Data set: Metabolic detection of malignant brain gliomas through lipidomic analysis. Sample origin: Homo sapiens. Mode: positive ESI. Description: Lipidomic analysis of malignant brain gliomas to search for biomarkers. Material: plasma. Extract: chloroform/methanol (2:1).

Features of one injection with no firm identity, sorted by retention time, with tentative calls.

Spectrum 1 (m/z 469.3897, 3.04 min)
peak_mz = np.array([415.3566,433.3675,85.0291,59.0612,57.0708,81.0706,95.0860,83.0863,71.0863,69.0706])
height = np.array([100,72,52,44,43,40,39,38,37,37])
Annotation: By mass alone: 95.0860 C7H11+, 85.0291 C4H5O2+, 83.0863 C6H11+, 81.0706 C6H9+, 71.0863 C5H11+, 69.0706 C5H9+, 59.0612 C2H7N2+, 57.0708 C4H9+. No formula scored well. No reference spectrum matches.

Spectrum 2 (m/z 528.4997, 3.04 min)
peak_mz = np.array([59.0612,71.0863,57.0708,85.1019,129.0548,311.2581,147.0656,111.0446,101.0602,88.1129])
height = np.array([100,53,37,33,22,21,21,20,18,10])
assignment = ["","C5H11+","C4H9+","C6H13+","C6H9O3+","","C6H11O4+","C6H7O2+","C5H9O2+",""]
Annotation: C32H66NO4+; most likely C32H62O4 as [M+NH4]+. No structure assigned. Class: Fatty Acyls.
Chance of each structure for C32H62O4 [M+NH4]+: bis(11-methyldodecyl) hexanedioate, CC(C)CCCCCCCCCCOC(=O)CCCCC(=O)OCCCCCCCCCCC(C)C: 0.16 | ditridecyl hexanedioate, CCCCCCCCCCCCCOC(=O)CCCCC(=O)OCCCCCCCCCCCCC: 0.12 | none of these: 0.72

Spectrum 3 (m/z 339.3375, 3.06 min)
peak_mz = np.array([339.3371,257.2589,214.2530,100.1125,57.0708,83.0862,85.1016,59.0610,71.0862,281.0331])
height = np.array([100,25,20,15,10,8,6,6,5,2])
assignment = ["C21H43N2O+ (precursor)","C15H33N2O+ (C6H10 lost)","C14H32N+","C6H14N+","C4H9+","C6H11+","C6H13+","C2H7N2+","C5H11+",""]
Annotation: [M+H]+ of C21H42N2O; probably 1-cyclohexyl-3-tetradecylurea, CCCCCCCCCCCCCCNC(=O)NC1CCCCC1 or a near isomer. Class: Organic carbonic acids and derivatives.
Chance of each structure for C21H42N2O [M+H]+: 1-cyclohexyl-3-tetradecylurea, CCCCCCCCCCCCCCNC(=O)NC1CCCCC1: 0.77 | none of these: 0.23

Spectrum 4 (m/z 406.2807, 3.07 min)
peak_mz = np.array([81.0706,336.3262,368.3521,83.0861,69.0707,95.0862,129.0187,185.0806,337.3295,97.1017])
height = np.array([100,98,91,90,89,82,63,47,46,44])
assignment = ["C6H9+","","","C6H11+","C5H9+","C7H11+","C5H5O4+","C9H13O4+","","C7H13+"]
Annotation: C20H40NO7+; most likely C20H36O7 as [M+NH4]+. No structure assigned. This scan alone may not settle the call.
Chance of each structure for C20H36O7 [M+NH4]+: CCCCCCOC(=O)C(O)(CC(=O)OCCCC)CC(=O)OCCCC: 0.19 | CCCCCCOC(=O)CC(O)(CC(=O)OCCCC)C(=O)OCCCC (in silico): 0.06 | none of these: 0.75

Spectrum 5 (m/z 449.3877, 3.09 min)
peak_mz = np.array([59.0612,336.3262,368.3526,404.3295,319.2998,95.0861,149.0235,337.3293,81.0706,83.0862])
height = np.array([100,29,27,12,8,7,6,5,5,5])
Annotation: By mass alone: 95.0861 C7H11+, 59.0612 C2H7N2+. No formula scored well. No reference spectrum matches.

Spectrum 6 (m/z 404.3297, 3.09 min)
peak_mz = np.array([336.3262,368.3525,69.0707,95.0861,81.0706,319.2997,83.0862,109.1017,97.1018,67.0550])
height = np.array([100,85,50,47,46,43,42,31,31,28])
assignment = ["C22H42NO+ (CH5ClO lost)","C23H46NO2+ (HCl lost)","C5H9+","C7H11+","C6H9+","","C6H11+","C8H13+","C7H13+","C5H7+"]
Annotation: Tentative composition C23H47ClNO2+.

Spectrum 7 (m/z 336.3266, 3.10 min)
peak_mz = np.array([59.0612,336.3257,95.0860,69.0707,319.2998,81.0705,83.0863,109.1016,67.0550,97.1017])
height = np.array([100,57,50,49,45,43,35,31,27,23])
assignment = ["","C22H42NO+ (precursor)","C7H11+","C5H9+","C22H39O+ (NH3 lost)","C6H9+","C6H11+","C8H13+","C5H7+","C7H13+"]
Annotation: Composition C22H42NO+; not identified further. This scan alone may not settle the call.

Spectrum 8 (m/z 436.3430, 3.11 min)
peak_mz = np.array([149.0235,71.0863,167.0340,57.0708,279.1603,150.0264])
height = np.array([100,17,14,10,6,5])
assignment = ["C8H5O3+","C5H11+","C8H7O4+","C4H9+","C16H23O4+",""]
Annotation: C26H46NO4+; most likely C26H42O4 as [M+NH4]+. No structure assigned. Class: Benzene and substituted derivatives.
Chance of each structure for C26H42O4 [M+NH4]+: Dinonyl phthalate, CCCCCCCCCOC(=O)c1ccccc1C(=O)OCCCCCCCCC: 0.11 | Octyl decyl phthalate, CCCCCCCCCCOC(=O)c1ccccc1C(=O)OCCCCCCCC: 0.05 | 1-O-heptyl 2-O-undecyl benzene-1,2-dicarboxylate, CCCCCCCCCCCOC(=O)c1ccccc1C(=O)OCCCCCCC: 0.04 | bis(2-ethylheptyl) benzene-1,2-dicarboxylate, CCCCCC(CC)COC(=O)c1ccccc1C(=O)OCC(CC)CCCCC: 0.03 | none of these: 0.77

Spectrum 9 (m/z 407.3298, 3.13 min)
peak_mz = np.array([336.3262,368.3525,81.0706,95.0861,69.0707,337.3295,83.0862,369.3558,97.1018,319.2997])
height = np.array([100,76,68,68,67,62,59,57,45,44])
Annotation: By mass alone: 97.1018 C7H13+, 95.0861 C7H11+, 83.0862 C6H11+, 81.0706 C6H9+, 69.0707 C5H9+. No formula scored well. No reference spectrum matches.

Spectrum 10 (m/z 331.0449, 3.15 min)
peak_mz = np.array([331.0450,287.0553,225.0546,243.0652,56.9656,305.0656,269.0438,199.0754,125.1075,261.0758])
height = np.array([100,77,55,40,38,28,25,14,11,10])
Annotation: Precursor loses CO2 to 287.0553. By mass alone: 125.1075 C7H13N2+. No formula scored well. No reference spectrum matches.

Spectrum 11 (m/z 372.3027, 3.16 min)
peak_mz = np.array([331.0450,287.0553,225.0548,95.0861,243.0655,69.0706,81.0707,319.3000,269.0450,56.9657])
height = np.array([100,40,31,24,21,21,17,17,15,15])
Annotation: By mass alone: 95.0861 C7H11+, 81.0707 C6H9+, 69.0706 C5H9+. No formula scored well. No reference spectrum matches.

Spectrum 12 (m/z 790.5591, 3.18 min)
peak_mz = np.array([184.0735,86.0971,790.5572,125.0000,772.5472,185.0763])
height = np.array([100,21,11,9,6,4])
assignment = ["","C5H12N+","C42H81NO10P+ (precursor)","C2H6O4P+","C42H79NO9P+ (H2O lost)",""]
Annotation: Tentatively the lipid PC 34:2;O2 (C42H80NO10P, [M+H]+).

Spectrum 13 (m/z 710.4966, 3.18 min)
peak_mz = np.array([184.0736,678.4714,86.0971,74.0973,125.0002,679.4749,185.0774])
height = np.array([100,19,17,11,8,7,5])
assignment = ["","C35H69NO9P+ (CH4O lost)","C5H12N+","C4H12N+","C2H6O4P+","",""]
Annotation: Tentative composition C36H73NO10P+. Class: Glycerophospholipids.

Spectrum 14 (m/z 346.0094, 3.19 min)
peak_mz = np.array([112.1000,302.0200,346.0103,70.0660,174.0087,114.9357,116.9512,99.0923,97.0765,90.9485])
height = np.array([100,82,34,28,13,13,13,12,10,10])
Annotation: Likely iron adduct ion: FeC10H14N2O8+. This scan alone may not settle the call.

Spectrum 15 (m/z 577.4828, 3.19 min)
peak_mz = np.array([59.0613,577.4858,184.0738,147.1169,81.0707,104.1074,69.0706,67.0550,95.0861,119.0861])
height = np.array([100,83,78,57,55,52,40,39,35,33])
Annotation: By mass alone: 147.1169 C11H15+, 119.0861 C9H11+, 104.1074 C5H14NO+, 95.0861 C7H11+, 81.0707 C6H9+, 69.0706 C5H9+, 67.0550 C5H7+, 59.0613 C2H7N2+. No formula scored well. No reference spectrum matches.
